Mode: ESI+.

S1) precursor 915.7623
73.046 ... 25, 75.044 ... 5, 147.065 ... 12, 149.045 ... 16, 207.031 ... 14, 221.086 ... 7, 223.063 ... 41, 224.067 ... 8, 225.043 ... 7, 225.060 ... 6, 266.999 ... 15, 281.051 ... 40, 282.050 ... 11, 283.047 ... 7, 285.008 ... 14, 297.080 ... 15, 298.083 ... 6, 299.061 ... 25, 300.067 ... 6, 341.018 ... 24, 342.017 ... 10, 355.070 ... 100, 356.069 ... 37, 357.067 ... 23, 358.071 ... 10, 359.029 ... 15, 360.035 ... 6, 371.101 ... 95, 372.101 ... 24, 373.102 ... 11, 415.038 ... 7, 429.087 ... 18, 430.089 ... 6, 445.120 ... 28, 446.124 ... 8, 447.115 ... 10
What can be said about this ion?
Fragments with one fitting formula: 149.045 C5H9O5+, 75.044 C3H7O2+. Observed at 1188 s.

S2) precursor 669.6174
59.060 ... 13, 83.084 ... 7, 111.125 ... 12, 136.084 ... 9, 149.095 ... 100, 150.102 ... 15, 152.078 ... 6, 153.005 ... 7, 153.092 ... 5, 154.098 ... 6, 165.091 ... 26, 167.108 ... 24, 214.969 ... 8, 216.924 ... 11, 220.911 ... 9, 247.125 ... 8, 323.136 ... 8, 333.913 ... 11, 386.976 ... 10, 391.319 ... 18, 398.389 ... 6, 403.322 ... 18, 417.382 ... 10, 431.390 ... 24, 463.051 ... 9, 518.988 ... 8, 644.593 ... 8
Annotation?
Best ion formula, uncertain: C45H81O3+. A better scan would help confirm this. Observed at 1289 s.

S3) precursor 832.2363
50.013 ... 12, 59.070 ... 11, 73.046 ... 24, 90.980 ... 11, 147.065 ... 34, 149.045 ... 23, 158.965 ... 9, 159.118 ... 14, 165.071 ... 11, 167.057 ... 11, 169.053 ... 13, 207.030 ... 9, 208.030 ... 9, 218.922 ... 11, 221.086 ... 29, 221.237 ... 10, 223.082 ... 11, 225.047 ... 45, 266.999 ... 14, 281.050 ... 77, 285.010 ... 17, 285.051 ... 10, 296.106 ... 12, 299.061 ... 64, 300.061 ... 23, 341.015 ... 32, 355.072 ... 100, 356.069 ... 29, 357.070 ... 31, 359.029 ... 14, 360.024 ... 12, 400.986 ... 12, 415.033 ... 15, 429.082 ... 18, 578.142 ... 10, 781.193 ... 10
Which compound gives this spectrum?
Fragments with one fitting formula: 165.071 C13H9+, 147.065 C6H11O4+. Observed at 1136 s.

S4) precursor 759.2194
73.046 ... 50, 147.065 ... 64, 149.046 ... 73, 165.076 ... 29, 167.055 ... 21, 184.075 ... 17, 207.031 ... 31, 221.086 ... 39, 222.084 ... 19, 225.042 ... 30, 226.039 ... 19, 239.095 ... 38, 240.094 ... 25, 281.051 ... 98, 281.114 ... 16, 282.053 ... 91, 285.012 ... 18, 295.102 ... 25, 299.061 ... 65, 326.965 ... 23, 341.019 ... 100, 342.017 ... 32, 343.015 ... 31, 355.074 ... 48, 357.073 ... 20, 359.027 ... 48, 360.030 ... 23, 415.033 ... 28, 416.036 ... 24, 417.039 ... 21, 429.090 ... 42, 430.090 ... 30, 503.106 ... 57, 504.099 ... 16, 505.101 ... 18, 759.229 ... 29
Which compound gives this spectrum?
Fragments with one fitting formula: 149.046 C6H5N4O+, 147.065 C6H11O4+. Observed at 1110 s.

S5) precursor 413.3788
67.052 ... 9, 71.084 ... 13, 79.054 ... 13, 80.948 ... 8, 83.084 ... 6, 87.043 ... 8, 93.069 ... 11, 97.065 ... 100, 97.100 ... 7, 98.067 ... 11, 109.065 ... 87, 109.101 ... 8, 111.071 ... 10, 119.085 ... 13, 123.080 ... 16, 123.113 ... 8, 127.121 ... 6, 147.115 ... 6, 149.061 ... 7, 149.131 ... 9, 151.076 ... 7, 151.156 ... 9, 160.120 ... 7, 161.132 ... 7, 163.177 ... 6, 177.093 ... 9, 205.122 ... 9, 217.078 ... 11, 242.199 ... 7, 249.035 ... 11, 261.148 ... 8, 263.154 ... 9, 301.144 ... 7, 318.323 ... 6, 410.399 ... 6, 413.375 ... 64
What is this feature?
Fragments with one fitting formula: 161.132 C12H17+, 151.076 C9H11O2+, 119.085 C9H11+, 109.101 C8H13+, 109.065 C7H9O+, 97.065 C6H9O+, 93.069 C7H9+, 87.043 C4H7O2+, 79.054 C6H7+. Observed at 1006 s.

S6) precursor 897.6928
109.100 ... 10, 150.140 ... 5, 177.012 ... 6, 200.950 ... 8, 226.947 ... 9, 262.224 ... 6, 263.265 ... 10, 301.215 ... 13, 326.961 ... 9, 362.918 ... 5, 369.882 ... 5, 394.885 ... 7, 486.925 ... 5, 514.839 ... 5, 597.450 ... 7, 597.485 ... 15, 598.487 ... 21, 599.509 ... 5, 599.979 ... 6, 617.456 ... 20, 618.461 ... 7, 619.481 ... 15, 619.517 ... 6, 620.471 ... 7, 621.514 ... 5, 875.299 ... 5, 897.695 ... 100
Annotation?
Composition C57H94NaO6+; not identified further. This ion alone may not settle the call. Observed at 1221 s.

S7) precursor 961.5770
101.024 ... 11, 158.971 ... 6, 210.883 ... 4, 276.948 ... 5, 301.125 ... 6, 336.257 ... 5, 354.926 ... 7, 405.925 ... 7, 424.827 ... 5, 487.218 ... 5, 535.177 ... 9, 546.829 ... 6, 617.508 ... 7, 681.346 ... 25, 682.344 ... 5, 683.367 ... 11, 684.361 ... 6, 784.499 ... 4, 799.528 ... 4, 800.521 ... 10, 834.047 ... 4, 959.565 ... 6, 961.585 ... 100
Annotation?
Losses from the precursor: C6H10O5 to 799.528. Fragments with one fitting formula: 101.024 C4H5O3+. Observed at 897 s.

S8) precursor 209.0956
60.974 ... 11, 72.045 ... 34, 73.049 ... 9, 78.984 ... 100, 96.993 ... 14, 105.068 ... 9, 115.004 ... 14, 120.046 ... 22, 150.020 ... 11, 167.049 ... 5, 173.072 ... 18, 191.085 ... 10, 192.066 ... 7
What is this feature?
Best ion formula, uncertain: C7H17N2O3S+. This spectrum alone may not be enough to confirm it. Observed at 651 s.
Fragment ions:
  60.974 CHOS+ (C6H16N2O2 lost)
  72.045 C3H6NO+ (C4H11NO2S lost)
  78.984 CH3O2S+ (C6H14N2O lost)
  167.049 C4H11N2O3S+ (C3H6 lost)
  191.085 C7H15N2O2S+ (H2O lost)

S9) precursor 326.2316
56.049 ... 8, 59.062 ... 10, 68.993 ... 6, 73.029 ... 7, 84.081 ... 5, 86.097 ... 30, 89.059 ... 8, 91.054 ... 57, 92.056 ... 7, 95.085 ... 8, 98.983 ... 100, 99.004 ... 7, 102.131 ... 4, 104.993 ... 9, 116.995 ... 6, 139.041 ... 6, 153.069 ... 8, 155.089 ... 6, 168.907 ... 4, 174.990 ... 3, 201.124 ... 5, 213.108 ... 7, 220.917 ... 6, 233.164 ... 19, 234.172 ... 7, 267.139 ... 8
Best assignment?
Best ion formula, uncertain: C18H32NO4+. Observed at 901 s.

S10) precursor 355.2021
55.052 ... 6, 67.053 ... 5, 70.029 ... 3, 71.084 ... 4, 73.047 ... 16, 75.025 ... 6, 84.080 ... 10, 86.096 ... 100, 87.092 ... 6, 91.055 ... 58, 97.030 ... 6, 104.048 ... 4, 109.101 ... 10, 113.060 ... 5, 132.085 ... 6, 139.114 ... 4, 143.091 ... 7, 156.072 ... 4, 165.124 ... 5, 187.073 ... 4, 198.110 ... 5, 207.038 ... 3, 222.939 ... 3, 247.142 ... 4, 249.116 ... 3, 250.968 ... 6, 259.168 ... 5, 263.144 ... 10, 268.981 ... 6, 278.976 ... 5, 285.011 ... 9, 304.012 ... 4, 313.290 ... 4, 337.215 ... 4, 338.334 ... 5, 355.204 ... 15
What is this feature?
Best ion formula, uncertain: C21H27N2O3+. A better scan would help confirm this. Observed at 918 s.
Fragment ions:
  84.080 C5H10N+
  86.096 C5H12N+
  87.092 C4H11N2+
  91.055 C7H7+
  109.101 C8H13+
  113.060 C6H9O2+
  165.124 C6H17N2O3+ (C15H10 lost)
  263.144 C19H19O+ (C2H8N2O2 lost)
  355.204 C21H27N2O3+ precursor

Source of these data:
Mass spectrometer: Bruker Daltonics maXis series
Method: diluted 1:10 injection, positive mode
Run type: pooled QC
Title: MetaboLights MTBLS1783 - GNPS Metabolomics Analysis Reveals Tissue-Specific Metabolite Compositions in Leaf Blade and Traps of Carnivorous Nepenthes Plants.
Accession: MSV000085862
